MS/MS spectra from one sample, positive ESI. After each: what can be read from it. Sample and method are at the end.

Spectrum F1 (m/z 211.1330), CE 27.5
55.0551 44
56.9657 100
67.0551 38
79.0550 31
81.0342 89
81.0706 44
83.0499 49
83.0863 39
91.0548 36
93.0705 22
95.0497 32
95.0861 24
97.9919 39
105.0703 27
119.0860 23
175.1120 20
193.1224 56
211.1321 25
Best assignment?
Composition C12H19O3+; not identified further.
Possible structures for C12H18O3 [M+H]+ (probability): 2-furan-octanoic acid, O=C(O)CCCCCCCc1ccco1: 47%; not listed: 53%
Peaks: 55.0551 = C4H7+; 67.0551 = C5H7+; 79.0550 = C6H7+; 81.0342 = C5H5O+; 81.0706 = C6H9+; 83.0499 = C5H7O+; 83.0863 = C6H11+; 91.0548 = C7H7+; 93.0705 = C7H9+; 95.0497 = C6H7O+; 95.0861 = C7H11+; 105.0703 = C8H9+; 119.0860 = C9H11+ (loss of C3H8O3); 175.1120 = C12H15O+ (loss of 2 H2O); 193.1224 = C12H17O2+ (loss of H2O); 211.1321 = C12H19O3+ precursor

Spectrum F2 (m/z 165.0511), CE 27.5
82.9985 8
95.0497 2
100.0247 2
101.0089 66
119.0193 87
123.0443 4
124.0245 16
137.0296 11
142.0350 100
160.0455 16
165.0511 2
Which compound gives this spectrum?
Probably not a sample metabolite as such: magnesium adduct ion, MgC6H9N2O2+.

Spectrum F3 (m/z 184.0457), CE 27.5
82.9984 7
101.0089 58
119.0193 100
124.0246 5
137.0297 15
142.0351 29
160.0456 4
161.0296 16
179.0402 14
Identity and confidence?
Probably not a sample metabolite as such: magnesium adduct ion, MgC6H10NO4+.

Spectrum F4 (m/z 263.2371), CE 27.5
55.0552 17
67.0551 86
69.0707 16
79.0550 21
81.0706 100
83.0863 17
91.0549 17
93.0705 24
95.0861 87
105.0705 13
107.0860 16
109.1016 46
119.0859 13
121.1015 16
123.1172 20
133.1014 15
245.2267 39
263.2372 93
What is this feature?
Composition C18H31O+; not identified further. Likely class: Fatty Acyls.
Peaks: 55.0552 = C4H7+; 67.0551 = C5H7+; 69.0707 = C5H9+; 79.0550 = C6H7+; 81.0706 = C6H9+; 83.0863 = C6H11+; 91.0549 = C7H7+; 93.0705 = C7H9+; 95.0861 = C7H11+; 105.0705 = C8H9+; 107.0860 = C8H11+; 109.1016 = C8H13+; 119.0859 = C9H11+; 121.1015 = C9H13+; 123.1172 = C9H15+; 133.1014 = C10H13+; 245.2267 = C18H29+ (loss of H2O); 263.2372 = C18H31O+ precursor

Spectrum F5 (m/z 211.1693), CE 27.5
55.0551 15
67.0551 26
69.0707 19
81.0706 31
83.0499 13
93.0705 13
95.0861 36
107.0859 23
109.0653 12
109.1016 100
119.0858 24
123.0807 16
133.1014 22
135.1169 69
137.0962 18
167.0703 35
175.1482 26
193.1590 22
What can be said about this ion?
C13H23O2+; most likely C13H22O2 as [M+H]+. No structure assigned.
Peaks: 55.0551 = C4H7+; 67.0551 = C5H7+; 69.0707 = C5H9+; 81.0706 = C6H9+; 83.0499 = C5H7O+; 93.0705 = C7H9+; 95.0861 = C7H11+; 107.0859 = C8H11+; 109.0653 = C7H9O+; 109.1016 = C8H13+; 123.0807 = C8H11O+ (loss of C5H12O); 133.1014 = C10H13+ (loss of C3H10O2); 135.1169 = C10H15+ (loss of C3H8O2); 137.0962 = C9H13O+ (loss of C4H10O); 175.1482 = C13H19+ (loss of 2 H2O); 193.1590 = C13H21O+ (loss of H2O)

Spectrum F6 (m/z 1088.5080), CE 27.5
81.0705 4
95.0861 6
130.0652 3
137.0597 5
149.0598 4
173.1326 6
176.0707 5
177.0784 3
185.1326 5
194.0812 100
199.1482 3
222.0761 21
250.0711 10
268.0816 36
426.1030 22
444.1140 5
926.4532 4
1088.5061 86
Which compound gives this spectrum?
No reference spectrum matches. No confident formula. Low-mass fragments fit 173.1326 C13H17+, 95.0861 C7H11+.

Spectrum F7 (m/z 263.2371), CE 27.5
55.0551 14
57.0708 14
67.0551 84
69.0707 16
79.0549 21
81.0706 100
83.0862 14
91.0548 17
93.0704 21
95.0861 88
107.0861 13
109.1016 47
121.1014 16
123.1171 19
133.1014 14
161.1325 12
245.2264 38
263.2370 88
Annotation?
Composition C18H31O+; not identified further. Likely class: Fatty Acyls.
Peaks: 55.0551 = C4H7+; 57.0708 = C4H9+; 67.0551 = C5H7+; 69.0707 = C5H9+; 79.0549 = C6H7+; 81.0706 = C6H9+; 83.0862 = C6H11+; 91.0548 = C7H7+; 93.0704 = C7H9+; 95.0861 = C7H11+; 107.0861 = C8H11+; 109.1016 = C8H13+; 121.1014 = C9H13+; 123.1171 = C9H15+; 133.1014 = C10H13+; 161.1325 = C12H17+; 245.2264 = C18H29+ (loss of H2O); 263.2370 = C18H31O+ precursor

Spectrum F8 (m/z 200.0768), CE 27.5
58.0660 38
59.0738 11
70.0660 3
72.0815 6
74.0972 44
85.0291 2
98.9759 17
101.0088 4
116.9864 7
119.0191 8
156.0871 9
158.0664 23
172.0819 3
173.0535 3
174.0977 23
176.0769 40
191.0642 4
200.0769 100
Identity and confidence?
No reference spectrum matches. No confident formula. Losses from the precursor: C2H2O to 158.0664, CO2 to 156.0871.

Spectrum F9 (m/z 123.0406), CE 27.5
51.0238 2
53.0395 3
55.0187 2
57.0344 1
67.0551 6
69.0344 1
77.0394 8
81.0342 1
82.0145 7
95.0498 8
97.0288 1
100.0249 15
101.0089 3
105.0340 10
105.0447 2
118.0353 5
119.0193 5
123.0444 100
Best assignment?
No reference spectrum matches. No confident formula.

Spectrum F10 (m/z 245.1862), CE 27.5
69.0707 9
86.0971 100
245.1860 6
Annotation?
Tentatively H-Leu-Ile-OH, CCC(C)C(NC(=O)C(N)CC(C)C)C(=O)O or a related isomer (C12H24N2O3, [M+H]+). Likely class: Carboxylic acids and derivatives.
Possible structures for C12H24N2O3 [M+H]+ (probability): Isoleucylisoleucine, CCC(C)C(N)C(=O)NC(C(=O)O)C(C)CC: 6%; Leucylleucine, CC(C)CC(N)C(=O)NC(CC(C)C)C(=O)O: 5%; H-Leu-Ile-OH, CCC(C)C(NC(=O)C(N)CC(C)C)C(=O)O: 5%; H-Ile-Leu-OH, CCC(C)C(N)C(=O)NC(CC(C)C)C(=O)O: 4%; not listed: 80%
Peaks: 69.0707 = C5H9+; 86.0971 = C5H12N+; 245.1860 = C12H25N2O3+ precursor

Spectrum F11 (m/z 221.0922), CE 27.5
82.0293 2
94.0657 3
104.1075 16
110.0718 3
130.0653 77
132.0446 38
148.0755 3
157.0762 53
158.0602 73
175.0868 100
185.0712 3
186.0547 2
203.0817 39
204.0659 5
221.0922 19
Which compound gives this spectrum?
[M+H]+ of C11H12N2O3; best candidate, uncertain: Oxindolylalanine, NC(CC1C(=O)Nc2ccccc21)C(=O)O.
Possible structures for C11H12N2O3 [M+H]+ (probability): Oxindolylalanine, NC(CC1C(=O)Nc2ccccc21)C(=O)O: 63%; O=C(O)C1CC2c3ccccc3NOC2N1: 4%; 2-(3-amino-2-oxo-3,4-dihydro-1H-quinolin-4-yl)acetic acid, NC1C(=O)Nc2ccccc2C1CC(=O)O: 4%; O=C(O)C1CC2(O)c3ccccc3NC2N1: 3%; not listed: 26%
Peaks: 130.0653 = C9H8N+ (loss of C2H5NO3); 132.0446 = C8H6NO+ (loss of C3H7NO2); 157.0762 = C10H9N2+ (loss of CH2O2 + H2O); 158.0602 = C10H8NO+ (loss of CH5NO2); 175.0868 = C10H11N2O+ (loss of CH2O2); 203.0817 = C11H11N2O2+ (loss of H2O); 204.0659 = C11H10NO3+ (loss of NH3); 221.0922 = C11H13N2O3+ precursor

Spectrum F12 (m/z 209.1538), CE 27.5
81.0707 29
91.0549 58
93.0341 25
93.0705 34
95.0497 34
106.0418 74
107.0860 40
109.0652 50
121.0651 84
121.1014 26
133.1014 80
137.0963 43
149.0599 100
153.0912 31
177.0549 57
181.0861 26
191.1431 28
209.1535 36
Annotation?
C13H21O2+; most likely C13H20O2 as [M+H]+. No structure assigned.
Possible structures for C13H20O2 [M+H]+ (probability): CC(=O)C=CC12OC1(C)CCCC2(C)C: 10%; hydroxy-beta-ionone, CC(=O)C=CC1=C(C)CC(O)CC1(C)C: 6%; not listed: 84%
Peaks: 81.0707 = C6H9+; 91.0549 = C7H7+; 93.0341 = C6H5O+; 93.0705 = C7H9+; 95.0497 = C6H7O+; 106.0418 = C7H6O+•; 107.0860 = C8H11+; 109.0652 = C7H9O+; 121.0651 = C8H9O+ (loss of C5H12O); 121.1014 = C9H13+ (loss of C4H8O2); 133.1014 = C10H13+ (loss of C3H8O2); 137.0963 = C9H13O+ (loss of C4H8O); 153.0912 = C9H13O2+ (loss of C4H8); 191.1431 = C13H19O+ (loss of H2O); 209.1535 = C13H21O2+ precursor

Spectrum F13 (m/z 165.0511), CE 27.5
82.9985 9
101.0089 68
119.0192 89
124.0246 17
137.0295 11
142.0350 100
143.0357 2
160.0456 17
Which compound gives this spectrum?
Probably not a sample metabolite as such: magnesium adduct ion, MgC6H9N2O2+.

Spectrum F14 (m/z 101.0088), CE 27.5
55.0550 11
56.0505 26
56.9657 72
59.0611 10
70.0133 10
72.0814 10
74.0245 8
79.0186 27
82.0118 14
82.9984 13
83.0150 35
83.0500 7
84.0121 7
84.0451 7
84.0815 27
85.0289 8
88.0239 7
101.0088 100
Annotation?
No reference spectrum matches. No confident formula. Losses from the precursor: H2O to 82.9984.

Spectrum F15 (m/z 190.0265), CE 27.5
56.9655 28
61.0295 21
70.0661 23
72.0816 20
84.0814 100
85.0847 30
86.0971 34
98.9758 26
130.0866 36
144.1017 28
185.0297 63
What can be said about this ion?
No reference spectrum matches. No confident formula.

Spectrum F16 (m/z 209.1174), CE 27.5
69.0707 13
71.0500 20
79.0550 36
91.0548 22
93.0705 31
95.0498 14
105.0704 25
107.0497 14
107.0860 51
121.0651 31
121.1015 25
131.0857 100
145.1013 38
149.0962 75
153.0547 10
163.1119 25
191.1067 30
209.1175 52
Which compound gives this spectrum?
Tentatively 12-hydroxyjasmonic acid, O=C(O)CC1CCC(=O)C1CC=CCCO or a related isomer (C12H18O4, [M+H-H2O]+).
Possible structures for C12H18O4 [M+H-H2O]+ (probability): 12-hydroxyjasmonic acid, O=C(O)CC1CCC(=O)C1CC=CCCO: 23%; 4'-hydroxyjasmonic acid, CC(O)C=CCC1C(=O)CCC1CC(=O)O: 6%; not listed: 71%
Peaks: 69.0707 = C5H9+; 71.0500 = C4H7O+; 79.0550 = C6H7+; 91.0548 = C7H7+; 93.0705 = C7H9+; 95.0498 = C6H7O+; 105.0704 = C8H9+; 107.0497 = C7H7O+; 107.0860 = C8H11+; 121.0651 = C8H9O+ (loss of C4H8O2); 121.1015 = C9H13+ (loss of C3H4O3); 131.0857 = C10H11+ (loss of C2H6O3); 145.1013 = C11H13+ (loss of CH2O2 + H2O); 149.0962 = C10H13O+ (loss of C2H4O2); 153.0547 = C8H9O3+ (loss of C4H8); 163.1119 = C11H15O+ (loss of CH2O2); 191.1067 = C12H15O2+ (loss of H2O); 209.1175 = C12H17O3+ precursor

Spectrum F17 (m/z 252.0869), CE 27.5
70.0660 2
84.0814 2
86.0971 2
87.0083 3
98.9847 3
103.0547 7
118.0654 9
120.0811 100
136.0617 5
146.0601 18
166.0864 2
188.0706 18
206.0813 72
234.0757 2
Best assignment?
Likely n-carboxyacetyl-d-phenylalanine, O=C(O)CC(=O)NC(Cc1ccccc1)C(=O)O (C12H13NO5, [M+H]+). Likely class: Carboxylic acids and derivatives.
Possible structures for C12H13NO5 [M+H]+ (probability): n-carboxyacetyl-d-phenylalanine, O=C(O)CC(=O)NC(Cc1ccccc1)C(=O)O: 75%; not listed: 25%
Peaks: 103.0547 = C8H7+; 118.0654 = C8H8N+; 120.0811 = C8H10N+ phenylalanine immonium; 136.0617 = C4H10NO4+; 146.0601 = C9H8NO+; 188.0706 = C11H10NO2+ (loss of CH2O2 + H2O); 206.0813 = C11H12NO3+ (loss of CH2O2)

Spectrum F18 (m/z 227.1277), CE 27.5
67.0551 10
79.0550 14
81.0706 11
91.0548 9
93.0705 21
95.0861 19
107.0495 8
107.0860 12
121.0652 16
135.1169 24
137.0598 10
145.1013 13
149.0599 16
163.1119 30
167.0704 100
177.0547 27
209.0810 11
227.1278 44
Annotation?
C12H19O4+; most likely C12H18O4 as [M+H]+. No structure assigned.
Peaks: 67.0551 = C5H7+; 79.0550 = C6H7+; 81.0706 = C6H9+; 91.0548 = C7H7+; 93.0705 = C7H9+; 95.0861 = C7H11+; 107.0495 = C7H7O+; 107.0860 = C8H11+; 121.0652 = C8H9O+; 135.1169 = C10H15+ (loss of C2H4O4); 137.0598 = C8H9O2+ (loss of C4H10O2); 145.1013 = C11H13+ (loss of CH6O4); 149.0599 = C9H9O2+ (loss of C3H10O2); 163.1119 = C11H15O+ (loss of CH2O2 + H2O); 167.0704 = C9H11O3+ (loss of C3H8O); 227.1278 = C12H19O4+ precursor

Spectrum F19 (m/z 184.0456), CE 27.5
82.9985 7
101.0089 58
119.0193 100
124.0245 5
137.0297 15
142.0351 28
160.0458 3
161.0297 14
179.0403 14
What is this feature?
Probably not a sample metabolite as such: magnesium adduct ion, MgC6H10NO4+.

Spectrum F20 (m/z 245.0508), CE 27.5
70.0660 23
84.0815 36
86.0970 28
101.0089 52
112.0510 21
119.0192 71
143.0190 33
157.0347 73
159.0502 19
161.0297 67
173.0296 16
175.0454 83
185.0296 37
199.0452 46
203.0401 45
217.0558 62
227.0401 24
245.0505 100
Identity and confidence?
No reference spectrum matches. No confident formula. Losses from the precursor: CO to 217.0558, C2H2O to 203.0401, CH2O2 to 199.0452, C2H4O2 to 185.0296. Low-mass fragments fit 112.0510 C4H6N3O+.

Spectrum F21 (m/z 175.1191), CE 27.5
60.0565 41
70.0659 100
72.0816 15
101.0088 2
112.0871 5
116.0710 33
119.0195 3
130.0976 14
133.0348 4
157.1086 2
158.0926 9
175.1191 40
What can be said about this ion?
[M+H]+ of C6H14N4O2; best candidate, uncertain: Arginine, NC(N)=NCCCC(N)C(=O)O. Likely class: Carboxylic acids and derivatives.
Possible structures for C6H14N4O2 [M+H]+ (probability): Arginine, NC(N)=NCCCC(N)C(=O)O: 69%; not listed: 31%
Peaks: 70.0659 = C4H8N+; 72.0816 = C4H10N+; 112.0871 = C5H10N3+ (loss of CH5NO2); 116.0710 = C5H10NO2+ (loss of CH5N3); 130.0976 = C5H12N3O+ (loss of CH3NO); 158.0926 = C6H12N3O2+ (loss of NH3); 175.1191 = C6H15N4O2+ precursor

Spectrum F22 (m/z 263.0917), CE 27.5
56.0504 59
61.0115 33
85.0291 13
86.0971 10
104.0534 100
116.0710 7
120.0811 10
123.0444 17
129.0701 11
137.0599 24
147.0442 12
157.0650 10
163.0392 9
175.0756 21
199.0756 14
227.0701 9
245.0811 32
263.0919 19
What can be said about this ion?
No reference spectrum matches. No confident formula. Losses from the precursor: H2O to 245.0811, CH2O2 + H2O to 199.0756. Low-mass fragments fit 129.0701 C10H9+, 123.0444 C7H7O2+, 120.0811 C8H10N+, 116.0710 C5H10NO2+, 86.0971 C5H12N+, 85.0291 C4H5O2+.

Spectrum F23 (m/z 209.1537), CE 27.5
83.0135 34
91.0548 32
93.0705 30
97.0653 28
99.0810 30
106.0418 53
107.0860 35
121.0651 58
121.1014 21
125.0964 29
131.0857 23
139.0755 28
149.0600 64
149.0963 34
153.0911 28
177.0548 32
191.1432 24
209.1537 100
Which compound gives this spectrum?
C13H21O2+; most likely C13H20O2 as [M+H]+. No structure assigned.
Possible structures for C13H20O2 [M+H]+ (probability): CC(=O)C=CC12OC1(C)CCCC2(C)C: 10%; hydroxy-beta-ionone, CC(=O)C=CC1=C(C)CC(O)CC1(C)C: 6%; not listed: 84%
Peaks: 83.0135 = C4H3O2+; 91.0548 = C7H7+; 93.0705 = C7H9+; 97.0653 = C6H9O+; 99.0810 = C6H11O+; 106.0418 = C7H6O+•; 107.0860 = C8H11+; 121.0651 = C8H9O+ (loss of C5H12O); 121.1014 = C9H13+ (loss of C4H8O2); 125.0964 = C8H13O+ (loss of C5H8O); 131.0857 = C10H11+ (loss of C3H10O2); 139.0755 = C8H11O2+ (loss of C5H10); 149.0963 = C10H13O+ (loss of C3H8O); 153.0911 = C9H13O2+ (loss of C4H8); 191.1432 = C13H19O+ (loss of H2O); 209.1537 = C13H21O2+ precursor

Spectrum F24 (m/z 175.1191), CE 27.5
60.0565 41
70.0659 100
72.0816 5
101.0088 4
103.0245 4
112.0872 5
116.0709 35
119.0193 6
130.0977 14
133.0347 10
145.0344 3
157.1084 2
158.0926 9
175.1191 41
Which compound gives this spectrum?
[M+H]+ of C6H14N4O2; best candidate, uncertain: Arginine, NC(N)=NCCCC(N)C(=O)O. Likely class: Carboxylic acids and derivatives.
Possible structures for C6H14N4O2 [M+H]+ (probability): Arginine, NC(N)=NCCCC(N)C(=O)O: 68%; not listed: 32%
Peaks: 70.0659 = C4H8N+; 72.0816 = C4H10N+; 112.0872 = C5H10N3+ (loss of CH5NO2); 116.0709 = C5H10NO2+ (loss of CH5N3); 130.0977 = C5H12N3O+ (loss of CH3NO); 158.0926 = C6H12N3O2+ (loss of NH3); 175.1191 = C6H15N4O2+ precursor

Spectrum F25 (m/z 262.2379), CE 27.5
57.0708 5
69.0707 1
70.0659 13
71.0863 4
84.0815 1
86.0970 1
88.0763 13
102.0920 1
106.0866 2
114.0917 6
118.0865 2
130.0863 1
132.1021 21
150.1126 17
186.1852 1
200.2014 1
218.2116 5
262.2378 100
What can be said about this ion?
[M]+ of C14H32NO3; best candidate, uncertain: tris(2-hydroxyethyl)-octylazanium, CCCCCCCC[N+](CCO)(CCO)CCO. Likely class: Organonitrogen compounds.
Possible structures for C14H32NO3 [M]+ (probability): tris(2-hydroxyethyl)-octylazanium, CCCCCCCC[N+](CCO)(CCO)CCO: 68%; not listed: 32%
Peaks: 57.0708 = C4H9+; 70.0659 = C4H8N+; 71.0863 = C5H11+; 84.0815 = C5H10N+; 88.0763 = C4H10NO+; 102.0920 = C5H12NO+; 106.0866 = C4H12NO2+; 114.0917 = C6H12NO+; 118.0865 = C5H12NO2+; 132.1021 = C6H14NO2+; 150.1126 = C6H16NO3+; 186.1852 = C11H24NO+ (loss of C3H8O2); 200.2014 = C12H26NO+ (loss of C2H6O2); 218.2116 = C12H28NO2+ (loss of C2H4O); 262.2378 = C14H32NO3+ precursor

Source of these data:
Organism listed for the study: Bassia scoparia
Instrument: Q Exactive
Study: Reference metabolome of Bassia scoparia, several tissues, redundant spectra removed
